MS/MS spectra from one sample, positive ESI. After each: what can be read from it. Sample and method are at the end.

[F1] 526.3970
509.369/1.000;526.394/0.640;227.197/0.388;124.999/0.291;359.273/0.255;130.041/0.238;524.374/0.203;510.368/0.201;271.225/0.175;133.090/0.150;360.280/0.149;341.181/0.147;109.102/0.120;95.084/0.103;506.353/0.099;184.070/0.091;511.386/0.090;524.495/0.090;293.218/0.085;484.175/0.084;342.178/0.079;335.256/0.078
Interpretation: Losses from the precursor: NH3 to 509.369. Tentative formulas, best first: C30H53N3NaO3+ (score 0.20, explains 70%). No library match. Retention time: 1516 s.

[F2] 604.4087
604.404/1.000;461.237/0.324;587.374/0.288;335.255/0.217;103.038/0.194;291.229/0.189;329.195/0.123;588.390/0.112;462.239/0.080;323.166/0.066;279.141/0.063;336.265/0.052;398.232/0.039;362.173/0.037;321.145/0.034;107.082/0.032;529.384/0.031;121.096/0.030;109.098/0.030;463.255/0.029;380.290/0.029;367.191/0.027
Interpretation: By mass alone: 121.096 C4H13N2O2+, 103.038 C4H7O3+. No formula scored well. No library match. Retention time: 1531 s.

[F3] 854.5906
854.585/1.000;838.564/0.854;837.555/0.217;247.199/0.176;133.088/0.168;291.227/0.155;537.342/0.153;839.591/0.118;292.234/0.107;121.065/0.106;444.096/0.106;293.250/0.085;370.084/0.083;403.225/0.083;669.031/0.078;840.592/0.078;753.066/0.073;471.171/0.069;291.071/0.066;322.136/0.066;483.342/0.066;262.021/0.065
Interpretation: Losses from the precursor: NH3 to 837.555. By mass alone: 121.065 C8H9O+. No formula scored well. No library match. Retention time: 1506 s.

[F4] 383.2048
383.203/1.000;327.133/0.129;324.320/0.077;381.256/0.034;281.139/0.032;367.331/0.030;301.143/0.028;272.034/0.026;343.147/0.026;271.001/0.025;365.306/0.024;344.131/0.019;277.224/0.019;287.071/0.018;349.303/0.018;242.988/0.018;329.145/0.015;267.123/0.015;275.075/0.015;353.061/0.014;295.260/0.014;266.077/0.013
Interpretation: Tentative composition C18H32NaO7+. Retention time: 1504 s.

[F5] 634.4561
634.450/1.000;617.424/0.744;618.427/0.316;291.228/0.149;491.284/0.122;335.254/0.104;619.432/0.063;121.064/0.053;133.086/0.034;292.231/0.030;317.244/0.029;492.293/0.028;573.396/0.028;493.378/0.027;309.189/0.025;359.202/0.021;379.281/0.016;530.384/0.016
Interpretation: Tentatively Nonoxynol-9, CCCCCCCCCc1ccc(OCCOCCOCCOCCOCCOCCOCCOCCOCCO)cc1 (C33H60O10, [M+NH4]+). Confidence 0.53. Retention time: 1533 s.
Structure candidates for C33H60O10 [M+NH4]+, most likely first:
Nonoxynol-9, CCCCCCCCCc1ccc(OCCOCCOCCOCCOCCOCCOCCOCCOCCO)cc1 0.53
CCC(C)CCC(CC)c1ccc(OCCOCCOCCOCCOCCOCCOCCOCCOCCO)cc1 0.08
CCC(C)CC(C)(CC)c1ccc(OCCOCCOCCOCCOCCOCCOCCOCCOCCO)cc1 0.07
CCCCCCC(C)(C)c1ccc(OCCOCCOCCOCCOCCOCCOCCOCCOCCO)cc1 0.03
none of these 0.29
Peak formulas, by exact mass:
121.064: C8H9O+
133.086: C6H13O3+
491.284: C24H43O10+
617.424: C33H61O10+
634.450: C33H64NO10+ precursor

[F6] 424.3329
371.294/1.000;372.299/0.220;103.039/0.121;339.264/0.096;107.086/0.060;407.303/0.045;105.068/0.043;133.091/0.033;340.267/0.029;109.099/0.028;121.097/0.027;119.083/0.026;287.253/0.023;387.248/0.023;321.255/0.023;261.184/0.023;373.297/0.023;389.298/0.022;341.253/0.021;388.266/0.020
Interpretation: By mass alone: 107.086 C8H11+, 103.039 C4H7O3+. No formula scored well. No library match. Retention time: 1522 s.

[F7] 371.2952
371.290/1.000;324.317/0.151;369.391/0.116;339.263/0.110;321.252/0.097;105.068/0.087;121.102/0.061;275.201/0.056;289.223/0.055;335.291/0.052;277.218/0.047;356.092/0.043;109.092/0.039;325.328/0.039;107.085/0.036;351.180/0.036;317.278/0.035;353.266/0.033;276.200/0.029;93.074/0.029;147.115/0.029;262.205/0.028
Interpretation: Tentative composition C25H39O2+. Retention time: 1523 s.

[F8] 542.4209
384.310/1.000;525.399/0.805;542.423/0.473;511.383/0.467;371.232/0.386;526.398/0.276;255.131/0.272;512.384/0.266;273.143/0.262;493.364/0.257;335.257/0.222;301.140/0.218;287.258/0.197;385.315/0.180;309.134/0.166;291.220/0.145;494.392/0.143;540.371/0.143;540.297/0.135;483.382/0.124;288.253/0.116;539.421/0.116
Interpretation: Tentative composition C34H56NO4+. Retention time: 1520 s.

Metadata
Source: Paracoccus homiensis
Instrument: micrOTOF-Q II
Medium: A1 liquid medium
Material: bacterial culture extract
Insecticidal activity class: C
Extract: ethyl acetate
Method: C18 reverse phase, ESI positive, micrOTOF-Q II
Project: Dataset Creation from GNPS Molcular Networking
